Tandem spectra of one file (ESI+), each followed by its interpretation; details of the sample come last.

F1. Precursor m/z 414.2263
107.0859 34
119.0858 158 C9H11+
133.0653 116 C9H9O+
135.0806 163 C9H11O+
171.1165 28
199.1117 45 C14H15O+
201.1281 31
207.1004 145 C12H15O3+
263.1269 266 C15H19O4+
397.1986 999 C24H29O5+ (NH3 lost)
ID: C24H32NO5+; most likely C24H28O5 as [M+NH4]+. No structure assigned. It comes off at 1.2 min.

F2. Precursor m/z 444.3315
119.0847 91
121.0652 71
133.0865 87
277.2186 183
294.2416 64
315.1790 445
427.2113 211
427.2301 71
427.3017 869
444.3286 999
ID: Tentative composition C24H46NO6+. A better scan would help confirm this. It comes off at 1.2 min.

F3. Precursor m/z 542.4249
89.0607 49 C4H9O2+
100.1133 38
133.0858 106 C6H13O3+
177.1112 44 C8H17O4+
337.2725 57
371.2274 384 C16H35O9+
483.2461 291
525.1799 186
525.3961 130 C27H57O9+ (NH3 lost)
542.4241 999 C27H60NO9+ (precursor)
ID: C27H60NO9+; most likely C27H56O9 as [M+NH4]+. No structure assigned. Likely class: Organooxygen compounds. It comes off at 1.3 min.
Chance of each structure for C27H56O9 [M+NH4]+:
0.30 CCCCCCCCCCCOCCOCCOCCOCCOCCOCCOCCOCCO
0.05 CCCCCCCCCC(C)OCCOCCOCCOCCOCCOCCOCCOCCO (in silico)
0.65 something else

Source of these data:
Sample: run type: pooled QC; method: positive ion mode
Study: Metabolomics Workbench ST000667 - GNPS - Diabetic Microvascular Plasma/Tissue Comparison
